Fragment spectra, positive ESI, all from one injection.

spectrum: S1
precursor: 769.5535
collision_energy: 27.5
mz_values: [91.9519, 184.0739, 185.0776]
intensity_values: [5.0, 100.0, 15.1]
assignment: [null, "C5H15NO4P+", null]
ID: C42H78N2O8P+; most likely C42H74NO8P as [M+NH4]+. No structure assigned. Likely class: Glycerophospholipids. (p = 0.71) The spectrum may be mixed. RT 600 s.

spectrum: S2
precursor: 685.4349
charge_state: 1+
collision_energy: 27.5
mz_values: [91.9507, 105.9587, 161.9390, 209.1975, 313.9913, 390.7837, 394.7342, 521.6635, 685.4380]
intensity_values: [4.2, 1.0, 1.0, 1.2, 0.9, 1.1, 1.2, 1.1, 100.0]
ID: Best ion formula, uncertain: C42H63NaO4P+. This ion alone may not settle the call. RT 602 s.

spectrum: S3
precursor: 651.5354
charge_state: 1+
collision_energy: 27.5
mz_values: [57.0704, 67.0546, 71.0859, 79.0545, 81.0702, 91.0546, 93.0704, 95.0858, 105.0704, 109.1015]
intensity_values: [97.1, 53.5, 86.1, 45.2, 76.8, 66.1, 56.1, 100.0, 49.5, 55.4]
assignment: ["C4H9+", "C5H7+", "C5H11+", "C6H7+", "C6H9+", "C7H7+", "C7H9+", "C7H11+", "C8H9+", "C8H13+"]
ID: Best ion formula, uncertain: C43H71O4+. RT 603 s.

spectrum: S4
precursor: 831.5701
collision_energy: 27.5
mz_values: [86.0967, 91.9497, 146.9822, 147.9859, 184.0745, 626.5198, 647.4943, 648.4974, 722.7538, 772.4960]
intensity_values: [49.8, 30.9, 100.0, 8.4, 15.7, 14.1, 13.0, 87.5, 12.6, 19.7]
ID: Probably PC 38:5, C46H82NO8P, as [M+Na]+. The selected precursor is its M+1 isotope peak. (p = 0.83). RT 603 s.

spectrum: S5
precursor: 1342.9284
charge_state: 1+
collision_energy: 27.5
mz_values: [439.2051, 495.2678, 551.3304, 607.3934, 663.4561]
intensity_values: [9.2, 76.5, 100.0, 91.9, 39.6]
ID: The ion is C84H130NO8P2+. This ion alone may not settle the call. Much of the strong signal is not assigned to this ion. RT 605 s.

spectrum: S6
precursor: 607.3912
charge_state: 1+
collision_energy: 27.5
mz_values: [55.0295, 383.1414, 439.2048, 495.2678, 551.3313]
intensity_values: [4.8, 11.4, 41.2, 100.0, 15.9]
assignment: [null, "C22H24O4P+", "C26H32O4P+", "C30H40O4P+", "C34H48O4P+ loss of C4H8"]
ID: C38H56O4P+; most likely C38H55O4P as [M+H]+. No structure assigned. Likely class: Organic phosphoric acids and derivatives. (p = 0.88). RT 605 s.
Structure candidates for C38H55O4P [M+H]+, most likely first: 16% CC(C)(C)c1ccc(OP(=O)(Oc2ccc(C(C)(C)C)cc2C(C)(C)C)Oc2ccc(C(C)(C)C)cc2C(C)(C)C)cc1 (in silico); 4% (2-tert-butylphenyl) bis(2,4-ditert-butylphenyl) phosphate, CC(C)(C)c1ccc(OP(=O)(Oc2ccccc2C(C)(C)C)Oc2ccc(C(C)(C)C)cc2C(C)(C)C)c(C(C)(C)C)c1; 80% not listed

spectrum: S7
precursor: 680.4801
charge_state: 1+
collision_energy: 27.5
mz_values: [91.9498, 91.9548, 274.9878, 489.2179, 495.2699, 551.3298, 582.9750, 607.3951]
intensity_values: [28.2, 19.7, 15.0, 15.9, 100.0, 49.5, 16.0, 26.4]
assignment: [null, null, null, null, "C30H40O4P+", "C34H48O4P+", null, "C38H56O4P+ loss of C4H11N"]
ID: [M+NH4]+ of C42H63O4P; a weak lead is Tris(2,4-di-tert-butylphenyl)phosphate, CC(C)(C)c1ccc(OP(=O)(Oc2ccc(C(C)(C)C)cc2C(C)(C)C)Oc2ccc(C(C)(C)C)cc2C(C)(C)C)c(C(C)(C)C)c1 or something close to it. (p = 0.67). RT 605 s.
Structure candidates for C42H63O4P [M+NH4]+, most likely first: 45% Tris(2,4-di-tert-butylphenyl)phosphate, CC(C)(C)c1ccc(OP(=O)(Oc2ccc(C(C)(C)C)cc2C(C)(C)C)Oc2ccc(C(C)(C)C)cc2C(C)(C)C)c(C(C)(C)C)c1; 7% tris(3,5-ditert-butylphenyl) phosphate, CC(C)(C)c1cc(OP(=O)(Oc2cc(C(C)(C)C)cc(C(C)(C)C)c2)Oc2cc(C(C)(C)C)cc(C(C)(C)C)c2)cc(C(C)(C)C)c1; 4% tris(3,4-ditert-butylphenyl) phosphate, CC(C)(C)c1ccc(OP(=O)(Oc2ccc(C(C)(C)C)c(C(C)(C)C)c2)Oc2ccc(C(C)(C)C)c(C(C)(C)C)c2)cc1C(C)(C)C; 4% tris(2,5-ditert-butylphenyl) phosphate, CC(C)(C)c1ccc(C(C)(C)C)c(OP(=O)(Oc2cc(C(C)(C)C)ccc2C(C)(C)C)Oc2cc(C(C)(C)C)ccc2C(C)(C)C)c1; 40% not listed

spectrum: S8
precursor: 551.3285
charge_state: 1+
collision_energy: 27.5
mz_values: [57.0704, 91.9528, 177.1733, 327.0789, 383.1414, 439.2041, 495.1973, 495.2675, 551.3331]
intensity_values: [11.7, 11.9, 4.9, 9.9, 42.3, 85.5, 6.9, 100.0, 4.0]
assignment: ["C4H9+", null, null, "C18H16O4P+", "C22H24O4P+", "C26H32O4P+", null, "C30H40O4P+ loss of C4H8", "C34H48O4P+ precursor"]
ID: Tentatively bis(2,4-ditert-butylphenyl) phenyl phosphate, CC(C)(C)c1ccc(OP(=O)(Oc2ccccc2)Oc2ccc(C(C)(C)C)cc2C(C)(C)C)c(C(C)(C)C)c1 (C34H47O4P, [M+H]+). Likely class: Organic phosphoric acids and derivatives. (p = 0.54). RT 605 s.
Structure candidates for C34H47O4P [M+H]+, most likely first: 54% bis(2,4-ditert-butylphenyl) phenyl phosphate, CC(C)(C)c1ccc(OP(=O)(Oc2ccccc2)Oc2ccc(C(C)(C)C)cc2C(C)(C)C)c(C(C)(C)C)c1; 46% not listed

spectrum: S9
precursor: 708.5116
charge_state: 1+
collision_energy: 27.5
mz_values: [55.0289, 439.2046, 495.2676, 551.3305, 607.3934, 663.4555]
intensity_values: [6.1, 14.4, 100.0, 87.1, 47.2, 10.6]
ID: Losses from the precursor: C2H7N to 663.4555. Fragments with one fitting formula: 55.0289 C2H3N2+. RT 605 s.

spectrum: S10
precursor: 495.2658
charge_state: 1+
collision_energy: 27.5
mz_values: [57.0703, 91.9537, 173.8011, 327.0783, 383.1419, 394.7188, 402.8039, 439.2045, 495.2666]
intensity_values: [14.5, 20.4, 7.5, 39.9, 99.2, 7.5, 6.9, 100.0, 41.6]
assignment: ["C4H9+", null, null, "C18H16O4P+", "C22H24O4P+", null, null, "C26H32O4P+ loss of C4H8", "C30H40O4P+ precursor"]
ID: Tentatively tris(4-tert-butylphenyl) phosphate, CC(C)(C)c1ccc(OP(=O)(Oc2ccc(C(C)(C)C)cc2)Oc2ccc(C(C)(C)C)cc2)cc1 (C30H39O4P, [M+H]+). Likely class: Organic phosphoric acids and derivatives. (p = 0.51). RT 606 s.
Structure candidates for C30H39O4P [M+H]+, most likely first: 51% tris(4-tert-butylphenyl) phosphate, CC(C)(C)c1ccc(OP(=O)(Oc2ccc(C(C)(C)C)cc2)Oc2ccc(C(C)(C)C)cc2)cc1; 9% Tris(tert-butylphenyl) phosphate, CC(C)(C)c1ccccc1OP(=O)(Oc1ccccc1C(C)(C)C)Oc1ccccc1C(C)(C)C; 6% tris[4-(2-methylpropyl)phenyl] phosphate, CC(C)Cc1ccc(OP(=O)(Oc2ccc(CC(C)C)cc2)Oc2ccc(CC(C)C)cc2)cc1; 34% not listed

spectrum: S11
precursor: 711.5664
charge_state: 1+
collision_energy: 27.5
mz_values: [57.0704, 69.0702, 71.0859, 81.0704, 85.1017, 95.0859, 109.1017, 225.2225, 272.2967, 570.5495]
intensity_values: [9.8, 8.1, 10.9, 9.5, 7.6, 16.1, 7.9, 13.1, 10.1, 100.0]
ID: Losses from the precursor: C2H8NO4P to 570.5495. Fragments with one fitting formula: 109.1017 C8H13+, 95.0859 C7H11+, 85.1017 C6H13+, 81.0704 C6H9+, 71.0859 C5H11+, 69.0702 C5H9+, 57.0704 C4H9+. RT 606 s.

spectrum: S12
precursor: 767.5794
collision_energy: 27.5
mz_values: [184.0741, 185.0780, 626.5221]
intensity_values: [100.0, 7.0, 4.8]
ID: The ion is C44H81NO7P+. Likely class: Glycerophospholipids. The selected precursor is its M+1 isotope peak. (p = 0.98). RT 608 s.

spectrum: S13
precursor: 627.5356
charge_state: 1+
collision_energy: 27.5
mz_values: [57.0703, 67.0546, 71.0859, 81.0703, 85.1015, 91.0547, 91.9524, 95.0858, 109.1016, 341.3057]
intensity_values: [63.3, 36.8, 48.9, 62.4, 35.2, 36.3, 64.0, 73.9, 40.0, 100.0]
assignment: ["C4H9+", "C5H7+", "C5H11+", "C6H9+", "C6H13+", "C7H7+", null, "C7H11+", "C8H13+", "C21H41O3+"]
ID: C41H71O4+; most likely C41H72O5 as [M+H-H2O]+. No structure assigned. (p = 0.78). RT 608 s.

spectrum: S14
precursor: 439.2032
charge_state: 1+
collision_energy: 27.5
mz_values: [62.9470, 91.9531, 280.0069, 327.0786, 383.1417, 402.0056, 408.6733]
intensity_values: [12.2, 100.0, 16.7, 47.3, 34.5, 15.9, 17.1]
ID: The ion is C26H32O4P+. This scan alone may not settle the call. Much of the strong signal is not assigned to this ion. RT 609 s.

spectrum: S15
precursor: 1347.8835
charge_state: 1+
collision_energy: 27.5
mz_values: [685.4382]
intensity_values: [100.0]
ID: Best ion formula, uncertain: C84H126NaO8P2+. This ion alone may not settle the call. Much of the strong signal is not assigned to this ion. RT 609 s.

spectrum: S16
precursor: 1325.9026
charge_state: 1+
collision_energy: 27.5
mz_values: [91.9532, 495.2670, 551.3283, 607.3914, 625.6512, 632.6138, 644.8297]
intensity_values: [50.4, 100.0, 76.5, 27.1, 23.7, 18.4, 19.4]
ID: The ion is C84H127O8P2+. This ion alone may not settle the call. Much of the strong signal is not assigned to this ion. RT 611 s.

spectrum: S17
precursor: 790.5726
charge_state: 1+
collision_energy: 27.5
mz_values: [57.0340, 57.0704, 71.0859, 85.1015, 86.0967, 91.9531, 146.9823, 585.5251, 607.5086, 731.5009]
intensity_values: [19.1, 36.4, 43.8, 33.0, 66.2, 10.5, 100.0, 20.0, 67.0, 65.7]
assignment: ["C3H5O+", "C4H9+", "C5H11+", "C6H13+", "C5H12N+", null, "C2H5NaO4P+", null, null, "C41H73NaO7P+ loss of C3H9N"]
ID: C44H82NNaO7P+; most likely C44H82NO7P as [M+Na]+. No structure assigned. Likely class: Glycerophospholipids. (p = 0.77). RT 611 s.

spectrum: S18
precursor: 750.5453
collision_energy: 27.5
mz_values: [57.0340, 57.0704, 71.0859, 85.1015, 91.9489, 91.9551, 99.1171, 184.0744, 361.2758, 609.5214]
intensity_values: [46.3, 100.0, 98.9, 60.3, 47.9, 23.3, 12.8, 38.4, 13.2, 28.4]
assignment: ["C3H5O+", "C4H9+", "C5H11+", "C6H13+", null, null, "C7H15+", "C5H15NO4P+", "C23H37O3+", null]
ID: The ion is C43H77NO7P+. Likely class: Glycerophospholipids. This scan alone may not settle the call. (p = 0.96). RT 611 s.

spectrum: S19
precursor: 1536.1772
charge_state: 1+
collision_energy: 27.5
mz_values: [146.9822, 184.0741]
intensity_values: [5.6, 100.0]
assignment: [null, "C5H15NO4P+"]
ID: Probably PC O-36:4, C44H82NO7P, as [2M+H]+. This ion alone may not settle the call. (p = 0.79). RT 611 s.

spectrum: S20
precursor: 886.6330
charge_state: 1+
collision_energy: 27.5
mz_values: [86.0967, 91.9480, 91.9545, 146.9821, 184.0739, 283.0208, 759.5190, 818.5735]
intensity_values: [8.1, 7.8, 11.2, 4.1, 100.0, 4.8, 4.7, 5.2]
assignment: ["C5H12N+", null, null, null, "C5H15NO4P+", null, null, "C47H81NO8P+ loss of C5H8"]
ID: C52H89NO8P+; most likely C52H88NO8P as [M+H]+. No structure assigned. Likely class: Glycerophospholipids. (p = 0.84). RT 611 s.

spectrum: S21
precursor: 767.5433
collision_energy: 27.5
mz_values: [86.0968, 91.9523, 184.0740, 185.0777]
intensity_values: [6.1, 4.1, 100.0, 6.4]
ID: Probably PE 38:5, C43H76NO8P, as [M+H]+. The selected precursor is its M+1 isotope peak. (p = 0.85) The spectrum may be mixed. RT 612 s.

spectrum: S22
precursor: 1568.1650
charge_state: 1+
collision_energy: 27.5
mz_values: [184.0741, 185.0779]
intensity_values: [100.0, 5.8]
assignment: ["C5H15NO4P+", null]
ID: Probably PC O-36:4;O, C44H82NO8P, as [2M+H]+. This ion alone may not settle the call. (p = 0.77). RT 614 s.

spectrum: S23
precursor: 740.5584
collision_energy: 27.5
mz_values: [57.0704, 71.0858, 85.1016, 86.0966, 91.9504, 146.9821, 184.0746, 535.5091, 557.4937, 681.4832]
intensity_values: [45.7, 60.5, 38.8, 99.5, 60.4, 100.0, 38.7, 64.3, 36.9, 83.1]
assignment: ["C4H9+", "C5H11+", "C6H13+", "C5H12N+", null, "C2H5NaO4P+", null, null, null, "C37H71NaO7P+ loss of C3H9N"]
ID: C40H80NNaO7P+; most likely C40H80NO7P as [M+Na]+. No structure assigned. Likely class: Glycerophospholipids. (p = 0.90). RT 615 s.

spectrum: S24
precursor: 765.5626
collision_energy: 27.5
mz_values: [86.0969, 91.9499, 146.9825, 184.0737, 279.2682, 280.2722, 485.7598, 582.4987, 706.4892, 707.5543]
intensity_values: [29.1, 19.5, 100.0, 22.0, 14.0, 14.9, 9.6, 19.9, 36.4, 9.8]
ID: Probably PC O-34:3, C42H80NO7P, as [M+Na]+. The selected precursor is its M+1 isotope peak. (p = 0.82). RT 615 s.

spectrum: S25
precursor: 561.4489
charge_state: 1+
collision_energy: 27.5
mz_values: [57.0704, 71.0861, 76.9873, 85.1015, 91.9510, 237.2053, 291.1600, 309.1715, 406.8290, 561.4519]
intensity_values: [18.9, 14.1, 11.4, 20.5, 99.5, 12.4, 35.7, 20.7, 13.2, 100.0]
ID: Fragments with one fitting formula: 85.1015 C6H13+, 71.0861 C5H11+, 57.0704 C4H9+. RT 615 s.

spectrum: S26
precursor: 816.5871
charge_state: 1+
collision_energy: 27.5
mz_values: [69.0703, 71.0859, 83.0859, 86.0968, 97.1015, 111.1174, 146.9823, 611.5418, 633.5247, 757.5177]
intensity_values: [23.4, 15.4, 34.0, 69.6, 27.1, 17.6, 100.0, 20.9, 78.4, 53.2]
assignment: ["C5H9+", "C5H11+", "C6H11+", "C5H12N+", "C7H13+", "C8H15+", "C2H5NaO4P+", null, null, "C43H75NaO7P+ loss of C3H9N"]
ID: Probably PC O-38:5, C46H84NO7P, as [M+Na]+. This ion alone may not settle the call. (p = 0.90). RT 618 s.

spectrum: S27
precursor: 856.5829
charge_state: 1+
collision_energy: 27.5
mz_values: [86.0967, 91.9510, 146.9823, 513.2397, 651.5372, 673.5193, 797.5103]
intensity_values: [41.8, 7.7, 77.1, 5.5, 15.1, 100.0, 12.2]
assignment: ["C5H12N+", null, "C2H5NaO4P+", "C27H39NaO6P+", null, null, "C45H75NaO8P+ loss of C3H9N"]
ID: C48H84NNaO8P+; most likely C48H84NO8P as [M+Na]+. No structure assigned. Likely class: Glycerophospholipids. (p = 0.89). RT 618 s.

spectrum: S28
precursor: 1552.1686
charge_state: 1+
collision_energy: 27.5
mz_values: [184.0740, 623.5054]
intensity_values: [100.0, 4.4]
assignment: ["C5H15NO4P+", null]
ID: [M+H]+ of C83H164N4O17P2; a weak lead is CCCCCCCCCCCCCC(=O)NC(COCCC(CCCCCCC)OC(=O)CCCCCCCCCCC)COP(=O)(O)OCCNC(=O)NCCOP(=O)(O)OCC(COCCC(CCCCCCC)OC(=O)CCCCCCCCCCC)NC(=O)CCCCCCCCCCCCC or something close to it. This scan alone may not settle the call. (p = 0.54). RT 619 s.
Structure candidates for C83H164N4O17P2 [M+H]+, most likely first: 54% CCCCCCCCCCCCCC(=O)NC(COCCC(CCCCCCC)OC(=O)CCCCCCCCCCC)COP(=O)(O)OCCNC(=O)NCCOP(=O)(O)OCC(COCCC(CCCCCCC)OC(=O)CCCCCCCCCCC)NC(=O)CCCCCCCCCCCCC; 46% not listed

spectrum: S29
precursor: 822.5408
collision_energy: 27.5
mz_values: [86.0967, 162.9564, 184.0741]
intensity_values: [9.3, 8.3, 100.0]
assignment: ["C5H12N+", "C2H5KO4P+", null]
ID: Probably PC 36:3, C44H82NO8P, as [M+K]+. This ion alone may not settle the call. (p = 0.82) The spectrum may be mixed. RT 619 s.

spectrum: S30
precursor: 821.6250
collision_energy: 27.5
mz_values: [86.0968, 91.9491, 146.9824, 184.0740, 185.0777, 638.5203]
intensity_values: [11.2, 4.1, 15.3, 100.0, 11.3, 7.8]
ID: Probably PC O-40:6, C48H86NO7P, as [M+H]+. The selected precursor is its M+1 isotope peak. (p = 0.79) The spectrum may be mixed. RT 620 s.

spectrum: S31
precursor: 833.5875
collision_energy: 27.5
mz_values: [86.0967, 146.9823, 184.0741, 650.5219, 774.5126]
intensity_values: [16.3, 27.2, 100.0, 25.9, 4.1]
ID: The ion is C46H84NNaO8P+. Likely class: Glycerophospholipids. The selected precursor is its M+1 isotope peak. (p = 0.92). RT 623 s.

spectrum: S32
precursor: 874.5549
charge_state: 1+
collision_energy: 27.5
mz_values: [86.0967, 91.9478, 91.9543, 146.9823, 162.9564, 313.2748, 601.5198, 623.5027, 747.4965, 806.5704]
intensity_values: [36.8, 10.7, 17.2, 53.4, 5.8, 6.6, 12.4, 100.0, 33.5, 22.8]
assignment: ["C5H12N+", null, null, "C2H5NaO4P+", null, "C19H37O3+", null, null, null, null]
ID: Best ion formula, uncertain: C47H82NNaO10P+. This ion alone may not settle the call. (p = 0.59). RT 623 s.

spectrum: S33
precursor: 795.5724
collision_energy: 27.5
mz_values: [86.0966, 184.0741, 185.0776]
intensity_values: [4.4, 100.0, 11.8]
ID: Best ion formula, uncertain: C45H81NO8P+. The spectrum may be mixed. RT 623 s.

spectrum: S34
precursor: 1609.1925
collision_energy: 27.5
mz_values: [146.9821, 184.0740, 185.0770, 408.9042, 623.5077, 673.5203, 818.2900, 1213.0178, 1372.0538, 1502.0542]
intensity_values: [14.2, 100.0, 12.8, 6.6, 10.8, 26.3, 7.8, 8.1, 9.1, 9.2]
assignment: [null, "C5H15NO4P+", null, null, null, null, null, null, null, null]
ID: Best ion formula, uncertain: C90H168N3O16P2+. RT 624 s.

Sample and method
Instrument: Thermo Q Exactive Orbitrap
Run type: pooled QC
Sample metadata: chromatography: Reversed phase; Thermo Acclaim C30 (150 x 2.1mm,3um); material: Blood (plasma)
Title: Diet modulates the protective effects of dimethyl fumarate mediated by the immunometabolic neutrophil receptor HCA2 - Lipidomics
